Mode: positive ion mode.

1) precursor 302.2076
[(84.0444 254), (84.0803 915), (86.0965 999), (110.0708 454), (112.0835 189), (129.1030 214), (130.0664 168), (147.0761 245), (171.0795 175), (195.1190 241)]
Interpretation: Best ion formula, uncertain: C14H28N3O4+. Likely class: Carboxylic acids and derivatives. Confidence 0.58. Elutes at 2.2 min.
Structure candidates for C14H27N3O4 [M+H]+, most likely first: CC(=O)NC(CC(C)C)C(=O)NC(CCCCN)C(=O)O (0.08) | Ile-Ile-Gly, CCC(C)C(N)C(=O)NC(C(=O)NCC(=O)O)C(C)CC (0.04) | something else (0.88)
Annotated peaks: 147.0761 C5H11N2O3+ | 129.1030 C6H13N2O+ | 110.0708 C5H8N3+ | 86.0965 C5H12N+ | 84.0803 C5H10N+ | 84.0444 C4H6NO+

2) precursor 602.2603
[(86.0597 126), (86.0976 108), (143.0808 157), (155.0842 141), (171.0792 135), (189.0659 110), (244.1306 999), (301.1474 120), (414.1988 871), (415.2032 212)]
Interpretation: Low-mass fragments fit 143.0808 C6H11N2O2+, 86.0597 C4H8NO+. Elutes at 2.2 min.

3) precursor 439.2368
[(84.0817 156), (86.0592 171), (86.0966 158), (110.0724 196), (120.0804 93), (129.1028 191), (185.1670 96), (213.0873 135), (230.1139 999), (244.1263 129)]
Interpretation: Low-mass fragments fit 129.1028 C6H13N2O+, 120.0804 C8H10N+, 86.0966 C5H12N+, 86.0592 C4H8NO+, 84.0817 C5H10N+. Often a marker: 86.0966 (leucine or isoleucine immonium), 84.0817 (lysine or pipecolate immonium); isomers are possible. Elutes at 2.2 min.

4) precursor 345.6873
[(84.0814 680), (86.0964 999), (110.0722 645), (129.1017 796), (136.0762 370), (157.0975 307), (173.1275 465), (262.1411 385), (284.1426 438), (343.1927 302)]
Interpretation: Low-mass fragments fit 136.0762 C8H10NO+, 86.0964 C5H12N+, 84.0814 C5H10N+. Often a marker: 136.0762 (tyrosine immonium), 86.0964 (leucine or isoleucine immonium), 84.0814 (lysine or pipecolate immonium); isomers are possible. Elutes at 2.2 min.

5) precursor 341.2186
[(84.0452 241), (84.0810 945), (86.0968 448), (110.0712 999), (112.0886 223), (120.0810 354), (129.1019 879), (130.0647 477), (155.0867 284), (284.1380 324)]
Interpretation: Likely formula C16H28N4O4 ([M+H]+, ion C16H29N4O4+). This scan alone may not settle the call. Confidence 0.72. Elutes at 2.2 min.
Annotated peaks: 130.0647 C9H8N+ | 129.1019 C6H13N2O+ | 120.0810 C8H10N+ | 110.0712 C5H8N3+ | 86.0968 C5H12N+ | 84.0810 C5H10N+ | 84.0452 C4H6NO+

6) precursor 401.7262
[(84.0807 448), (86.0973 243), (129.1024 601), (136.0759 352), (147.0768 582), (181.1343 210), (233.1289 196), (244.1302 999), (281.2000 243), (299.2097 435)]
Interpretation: Low-mass fragments fit 136.0759 C8H10NO+, 129.1024 C6H13N2O+, 86.0973 C5H12N+, 84.0807 C5H10N+. Often a marker: 136.0759 (tyrosine immonium), 86.0973 (leucine or isoleucine immonium), 84.0807 (lysine or pipecolate immonium); isomers are possible. Elutes at 2.3 min.

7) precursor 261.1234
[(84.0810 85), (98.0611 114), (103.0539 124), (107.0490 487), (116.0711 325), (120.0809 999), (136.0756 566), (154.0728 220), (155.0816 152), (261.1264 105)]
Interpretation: [M+H]+ of C14H16N2O3; probably cyclo(tyrosyl-prolyl), O=C1NC(Cc2ccc(O)cc2)C(=O)N2CCCC12 or a near isomer. Likely class: Carboxylic acids and derivatives. Confidence 0.86. Elutes at 2.4 min.
Structure candidates for C14H16N2O3 [M+H]+, most likely first: cyclo(tyrosyl-prolyl), O=C1NC(Cc2ccc(O)cc2)C(=O)N2CCCC12 (0.86) | O=C1NC2CCCN(C2=O)C1Cc1ccc(O)cc1 (0.07) | something else (0.07)
Annotated peaks: 261.1264 C14H17N2O3+ (precursor) | 155.0816 C7H11N2O2+ | 154.0728 C7H10N2O2+• | 136.0756 C8H10NO+ | 120.0809 C8H10N+ | 116.0711 C5H10NO2+ | 107.0490 C7H7O+ | 103.0539 C8H7+ | 84.0810 C5H10N+

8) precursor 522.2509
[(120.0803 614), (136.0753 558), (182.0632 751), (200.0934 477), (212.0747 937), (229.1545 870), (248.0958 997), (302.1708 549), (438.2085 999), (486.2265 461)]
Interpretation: Low-mass fragments fit 120.0803 C8H10N+. Often a marker: 120.0803 (phenylalanine immonium); isomers are possible. Elutes at 2.5 min.

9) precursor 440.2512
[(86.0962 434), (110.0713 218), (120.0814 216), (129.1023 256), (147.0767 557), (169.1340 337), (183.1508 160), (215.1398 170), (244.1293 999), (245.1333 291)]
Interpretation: Likely formula C20H33N5O6 ([M+H]+, ion C20H34N5O6+). Likely class: Polypeptides. This scan alone may not settle the call. Confidence 0.79. Elutes at 2.5 min.
Structure candidates for C20H33N5O6 [M+H]+, most likely first: CC(C)CC(NC(=O)C1CCCN1C(=O)CN)C(=O)NCC(=O)N1CCCC1C(=O)O (0.28) | CCC(C)C(NC(=O)C1CCCN1C(=O)CN)C(=O)NCC(=O)N1CCCC1C(=O)O (0.11) | something else (0.61)
Annotated peaks: 244.1293 C10H18N3O4+ | 215.1398 C10H19N2O3+ | 169.1340 C9H17N2O+ | 147.0767 C5H11N2O3+ | 129.1023 C6H13N2O+ | 120.0814 C8H10N+ | 110.0713 C5H8N3+ | 86.0962 C5H12N+

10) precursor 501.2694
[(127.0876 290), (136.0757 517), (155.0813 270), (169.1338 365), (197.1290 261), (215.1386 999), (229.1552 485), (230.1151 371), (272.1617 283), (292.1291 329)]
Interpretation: Low-mass fragments fit 169.1338 C9H17N2O+. Elutes at 2.7 min.

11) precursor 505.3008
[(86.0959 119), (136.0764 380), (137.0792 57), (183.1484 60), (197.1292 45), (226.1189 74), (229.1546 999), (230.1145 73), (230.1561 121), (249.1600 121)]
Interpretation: [M+H]+ of C26H40N4O6; a weak lead is CCC(C)C(NC(=O)C1CCCN1C(=O)C(NC(=O)C(N)Cc1ccc(O)cc1)C(C)CC)C(=O)O or something close to it. Confidence 0.53. Elutes at 2.7 min.
Structure candidates for C26H40N4O6 [M+H]+, most likely first: CCC(C)C(NC(=O)C1CCCN1C(=O)C(NC(=O)C(N)Cc1ccc(O)cc1)C(C)CC)C(=O)O (0.38) | CCC(C)C(NC(=O)C1CCCN1C(=O)C(CC(C)C)NC(=O)C(N)Cc1ccc(O)cc1)C(=O)O (in silico) (0.03) | CCC(C)C(NC(=O)C(N)Cc1ccc(O)cc1)C(=O)N1CCCC1C(=O)NC(CC(C)C)C(=O)O (in silico) (0.03) | something else (0.56)
Annotated peaks: 249.1600 C14H21N2O2+ | 230.1145 C9H16N3O4+ | 229.1546 C11H21N2O3+ | 226.1189 C10H16N3O3+ | 197.1292 C10H17N2O2+ | 183.1484 C10H19N2O+ | 136.0764 C8H10NO+ | 86.0959 C5H12N+

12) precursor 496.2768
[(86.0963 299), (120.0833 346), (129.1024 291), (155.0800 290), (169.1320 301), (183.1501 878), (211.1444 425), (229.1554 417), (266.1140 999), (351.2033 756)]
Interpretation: Likely formula C23H37N5O7 ([M+H]+, ion C23H38N5O7+). Confidence 0.75. Elutes at 2.7 min.
Structure candidates for C23H37N5O7 [M+H]+, most likely first: CCC(C)C(NC(=O)C1CCCN1C(=O)CNC(=O)C1CCC(=O)N1)C(=O)NC(C(=O)O)C(C)C (in silico) (0.09) | CC(C)CC(NC(=O)C1CCCN1C(=O)CNC(=O)C1CCC(=O)N1)C(=O)NC(C(=O)O)C(C)C (in silico) (0.03) | something else (0.88)
Annotated peaks: 351.2033 C17H27N4O4+ | 266.1140 C12H16N3O4+ | 229.1554 C11H21N2O3+ | 211.1444 C11H19N2O2+ | 183.1501 C10H19N2O+ | 155.0800 C5H9N5O+• | 129.1024 C6H13N2O+ | 86.0963 C5H12N+

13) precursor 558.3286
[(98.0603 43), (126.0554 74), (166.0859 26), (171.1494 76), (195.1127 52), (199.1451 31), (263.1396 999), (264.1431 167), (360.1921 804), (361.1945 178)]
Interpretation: [M+H]+ of C29H43N5O6; probably CC(C)C(N)C(=O)NC(C(=O)N1CCCC1C(=O)N1CCCC1C(=O)NC(Cc1ccccc1)C(=O)O)C(C)C or a near isomer. Confidence 0.78. Elutes at 2.7 min.
Structure candidates for C29H43N5O6 [M+H]+, most likely first: CC(C)C(N)C(=O)NC(C(=O)N1CCCC1C(=O)N1CCCC1C(=O)NC(Cc1ccccc1)C(=O)O)C(C)C (0.78) | something else (0.22)
Annotated peaks: 360.1921 C19H26N3O4+ | 263.1396 C14H19N2O3+ | 195.1127 C10H15N2O2+ | 171.1494 C9H19N2O+ | 126.0554 C6H8NO2+ | 98.0603 C5H8NO+

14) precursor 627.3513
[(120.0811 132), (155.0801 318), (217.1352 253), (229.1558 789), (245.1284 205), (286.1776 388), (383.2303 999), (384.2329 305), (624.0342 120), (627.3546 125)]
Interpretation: [M+H]+ of C32H46N6O7; a weak lead is Isoleucine, L-prolyl-phenylalanyl-prolylglycyl-prolyl-, CCC(C)C(NC(=O)C1CCCN1C(=O)CNC(=O)C1CCCN1C(=O)C(Cc1ccccc1)NC(=O)C1CCCN1)C(=O)O or something close to it. Likely class: Polypeptides. Confidence 0.69. Elutes at 2.7 min.
Structure candidates for C32H46N6O7 [M+H]+, most likely first: Isoleucine, L-prolyl-phenylalanyl-prolylglycyl-prolyl-, CCC(C)C(NC(=O)C1CCCN1C(=O)CNC(=O)C1CCCN1C(=O)C(Cc1ccccc1)NC(=O)C1CCCN1)C(=O)O (0.69) | CC(C)CC(NC(=O)C1CCCN1C(=O)CNC(=O)C1CCCN1C(=O)C(Cc1ccccc1)NC(=O)C1CCCN1)C(=O)O (in silico) (0.03) | something else (0.28)
Annotated peaks: 627.3546 C32H47N6O7+ (precursor) | 245.1284 C14H17N2O2+ | 229.1558 C11H21N2O3+ | 155.0801 C5H9N5O+• | 120.0811 C8H10N+

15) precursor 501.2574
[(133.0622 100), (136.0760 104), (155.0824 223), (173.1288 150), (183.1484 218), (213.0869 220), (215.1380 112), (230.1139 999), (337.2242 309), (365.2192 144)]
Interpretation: Low-mass fragments fit 136.0760 C8H10NO+. Elutes at 2.8 min.

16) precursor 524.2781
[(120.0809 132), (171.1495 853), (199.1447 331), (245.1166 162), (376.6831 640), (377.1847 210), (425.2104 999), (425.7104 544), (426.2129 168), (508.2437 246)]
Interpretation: Low-mass fragments fit 171.1495 C9H19N2O+, 120.0809 C8H10N+. Elutes at 2.9 min.

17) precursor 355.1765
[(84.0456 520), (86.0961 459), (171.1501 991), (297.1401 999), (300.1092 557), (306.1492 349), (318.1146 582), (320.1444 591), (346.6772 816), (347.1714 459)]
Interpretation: Best ion formula, uncertain: C19H23N4O3+. This scan alone may not settle the call. Some main peaks are unassigned, so the spectrum may be mixed. Elutes at 2.9 min.

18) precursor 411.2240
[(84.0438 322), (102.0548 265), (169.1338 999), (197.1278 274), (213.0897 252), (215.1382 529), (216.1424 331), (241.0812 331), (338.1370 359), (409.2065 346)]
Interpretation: Best ion formula, uncertain: C19H31N4O6+. This scan alone may not settle the call. Confidence 0.77. Elutes at 2.9 min.
Annotated peaks: 241.0812 C10H13N2O5+ | 215.1382 C10H19N2O3+ | 197.1278 C10H17N2O2+ | 169.1338 C9H17N2O+ | 102.0548 C4H8NO2+ | 84.0438 C4H6NO+

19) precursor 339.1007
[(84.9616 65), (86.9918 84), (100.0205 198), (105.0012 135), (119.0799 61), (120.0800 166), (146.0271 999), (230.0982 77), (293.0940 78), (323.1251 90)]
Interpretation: Likely formula C15H18N2O5S ([M+H]+, ion C15H19N2O5S+). Confidence 0.80. Elutes at 2.9 min.
Annotated peaks: 293.0940 C14H17N2O3S+ loss of CH2O2 | 146.0271 C5H8NO2S+ | 120.0800 C8H10N+ | 105.0012 C3H5O2S+

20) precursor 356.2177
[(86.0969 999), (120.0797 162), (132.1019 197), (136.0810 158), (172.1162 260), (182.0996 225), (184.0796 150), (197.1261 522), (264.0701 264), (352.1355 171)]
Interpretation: Best ion formula, uncertain: C17H30N3O5+. Elutes at 2.9 min.

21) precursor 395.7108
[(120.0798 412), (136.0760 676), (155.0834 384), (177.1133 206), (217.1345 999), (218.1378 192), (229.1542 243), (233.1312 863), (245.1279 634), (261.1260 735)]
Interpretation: Low-mass fragments fit 136.0760 C8H10NO+. Often a marker: 136.0760 (tyrosine immonium); isomers are possible. Elutes at 3.0 min.

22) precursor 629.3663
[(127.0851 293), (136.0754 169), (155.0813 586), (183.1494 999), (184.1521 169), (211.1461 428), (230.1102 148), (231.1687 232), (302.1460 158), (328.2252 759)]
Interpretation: Best ion formula, uncertain: C32H49N6O7+. Confidence 0.80. Elutes at 3.0 min.
Structure candidates for C32H48N6O7 [M+H]+, most likely first: CCC(C)C(NC(=O)C1CCCN1C(=O)C(Cc1ccccc1)NC(=O)C1CCCN1C(=O)CN)C(=O)NC(C(=O)O)C(C)C (0.19) | CCC(C)C(NC(=O)C(NC(=O)C1CCCN1C(=O)C(Cc1ccccc1)NC(=O)C1CCCN1C(=O)CN)C(C)C)C(=O)O (0.04) | something else (0.77)
Annotated peaks: 302.1460 C11H20N5O5+ | 183.1494 C10H19N2O+ | 155.0813 C7H11N2O2+ | 136.0754 C8H10NO+

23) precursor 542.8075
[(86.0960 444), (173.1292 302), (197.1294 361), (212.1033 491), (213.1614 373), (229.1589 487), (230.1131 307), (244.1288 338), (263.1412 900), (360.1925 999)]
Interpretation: Low-mass fragments fit 86.0960 C5H12N+. Often a marker: 86.0960 (leucine or isoleucine immonium); isomers are possible. Elutes at 3.0 min.

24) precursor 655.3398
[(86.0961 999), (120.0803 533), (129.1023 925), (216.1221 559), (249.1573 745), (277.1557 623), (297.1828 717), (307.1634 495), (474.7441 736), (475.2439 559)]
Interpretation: Low-mass fragments fit 120.0803 C8H10N+, 86.0961 C5H12N+. Often a marker: 120.0803 (phenylalanine immonium), 86.0961 (leucine or isoleucine immonium); isomers are possible. Elutes at 3.0 min.

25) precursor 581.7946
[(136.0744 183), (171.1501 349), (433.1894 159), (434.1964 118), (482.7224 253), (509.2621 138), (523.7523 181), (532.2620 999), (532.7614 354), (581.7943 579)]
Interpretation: Low-mass fragments fit 171.1501 C9H19N2O+. Elutes at 3.1 min.

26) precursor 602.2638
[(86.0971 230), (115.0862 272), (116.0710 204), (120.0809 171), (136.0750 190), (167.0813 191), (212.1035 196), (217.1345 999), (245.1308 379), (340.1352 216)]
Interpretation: Likely formula C29H39N5O7S ([M+H]+, ion C29H40N5O7S+). This scan alone may not settle the call. Confidence 0.88. Elutes at 3.2 min.
Structure candidates for C29H39N5O7S [M+H]+, most likely first: CSCCC(NC(=O)C1CCC(=O)N1)C(=O)N1CCCC1C(=O)NC(Cc1ccccc1)C(=O)N1CCCC1C(=O)O (in silico) (0.18) | something else (0.82)
Annotated peaks: 245.1308 C11H21N2O2S+ | 217.1345 C13H17N2O+ | 212.1035 C9H14N3O3+ | 167.0813 C8H11N2O2+ | 136.0750 C8H10NO+ | 120.0809 C8H10N+ | 116.0710 C5H10NO2+ | 115.0862 C5H11N2O+ | 86.0971 C5H12N+

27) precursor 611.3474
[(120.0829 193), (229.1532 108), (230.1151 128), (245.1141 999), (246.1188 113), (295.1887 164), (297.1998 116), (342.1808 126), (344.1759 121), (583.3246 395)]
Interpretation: Unassigned. Elutes at 3.2 min.

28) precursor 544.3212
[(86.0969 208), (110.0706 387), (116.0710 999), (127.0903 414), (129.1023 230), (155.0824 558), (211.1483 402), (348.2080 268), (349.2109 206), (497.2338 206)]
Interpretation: Low-mass fragments fit 116.0710 C5H10NO2+, 110.0706 C5H8N3+, 86.0969 C5H12N+. Often a marker: 110.0706 (histidine immonium), 86.0969 (leucine or isoleucine immonium); isomers are possible. Elutes at 3.2 min.

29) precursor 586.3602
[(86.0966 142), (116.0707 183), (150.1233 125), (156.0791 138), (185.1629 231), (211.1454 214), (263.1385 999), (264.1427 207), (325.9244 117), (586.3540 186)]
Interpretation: Low-mass fragments fit 150.1233 C5H16N3O2+, 116.0707 C5H10NO2+, 86.0966 C5H12N+. Elutes at 3.3 min.

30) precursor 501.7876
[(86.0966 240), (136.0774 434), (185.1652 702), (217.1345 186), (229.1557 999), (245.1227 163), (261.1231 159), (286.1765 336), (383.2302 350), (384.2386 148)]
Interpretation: Low-mass fragments fit 86.0966 C5H12N+. Often a marker: 86.0966 (leucine or isoleucine immonium); isomers are possible. Elutes at 3.3 min.

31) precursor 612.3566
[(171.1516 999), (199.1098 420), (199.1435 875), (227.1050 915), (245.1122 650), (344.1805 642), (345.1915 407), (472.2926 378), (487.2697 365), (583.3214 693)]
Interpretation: No annotation. Elutes at 3.3 min.

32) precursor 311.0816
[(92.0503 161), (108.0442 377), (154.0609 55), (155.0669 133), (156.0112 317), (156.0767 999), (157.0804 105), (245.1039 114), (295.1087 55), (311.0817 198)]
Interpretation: Likely Sulfadimethoxine, COc1cc(NS(=O)(=O)c2ccc(N)cc2)nc(OC)n1 (C12H14N4O4S, [M+H]+). Likely class: Benzene and substituted derivatives. Confidence 0.77. Elutes at 3.4 min.
Structure candidates for C12H14N4O4S [M+H]+, most likely first: Sulfadimethoxine, COc1cc(NS(=O)(=O)c2ccc(N)cc2)nc(OC)n1 (0.77) | sulphamoprine, COc1cc(OC)nc(NS(=O)(=O)c2ccc(N)cc2)n1 (0.09) | Sulfadoxine, COc1ncnc(NS(=O)(=O)c2ccc(N)cc2)c1OC (0.05) | something else (0.09)
Annotated peaks: 311.0817 C12H15N4O4S+ (precursor) | 245.1039 C12H13N4O2+ loss of H2O2S | 156.0767 C6H10N3O2+ (*Nc1cc(OC)nc(OC)n1) | 156.0112 C6H6NO2S+ (*S(=O)(=O)c1ccc(N)cc1) | 154.0609 C6H8N3O2+ (*Nc1cc(OC)nc(OC)n1) | 108.0442 C6H6NO+ | 92.0503 C6H6N+ (*c1ccc(N)cc1)

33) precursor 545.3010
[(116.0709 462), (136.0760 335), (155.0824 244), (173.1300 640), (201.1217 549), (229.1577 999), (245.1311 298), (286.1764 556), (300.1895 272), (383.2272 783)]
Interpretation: Low-mass fragments fit 136.0760 C8H10NO+, 116.0709 C5H10NO2+. Often a marker: 136.0760 (tyrosine immonium); isomers are possible. Elutes at 3.4 min.

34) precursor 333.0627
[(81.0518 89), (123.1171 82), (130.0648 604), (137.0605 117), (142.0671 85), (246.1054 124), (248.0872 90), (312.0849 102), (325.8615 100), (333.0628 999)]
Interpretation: [M+Na]+ of C12H14N4O4S; best candidate, uncertain: Sulfadoxine, COc1ncnc(NS(=O)(=O)c2ccc(N)cc2)c1OC. This ion alone may not settle the call. Confidence 0.51. Elutes at 3.4 min.
Annotated peaks: 333.0628 C12H14N4NaO4S+ (precursor) | 248.0872 C9H13N4NaO3+• | 137.0605 C8H9O2+ | 130.0648 C9H8N+

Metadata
Source given for the study: multiple bacteria species
Acquired on: maXis
Preparation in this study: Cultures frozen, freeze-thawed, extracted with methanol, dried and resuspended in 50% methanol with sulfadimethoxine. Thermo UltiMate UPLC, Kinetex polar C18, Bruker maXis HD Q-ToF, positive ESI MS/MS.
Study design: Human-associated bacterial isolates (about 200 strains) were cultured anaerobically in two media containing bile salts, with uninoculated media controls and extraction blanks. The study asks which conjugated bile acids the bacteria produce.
This injection: extract: methanol; medium: reinforced clostridial medium with bile salts; material: bacterial culture; method: polar C18 reverse phase, positive ESI, maXis Q-ToF; strain: Peptoniphilus sp. BV3AC2; time: 72 h anaerobic incubation
Study: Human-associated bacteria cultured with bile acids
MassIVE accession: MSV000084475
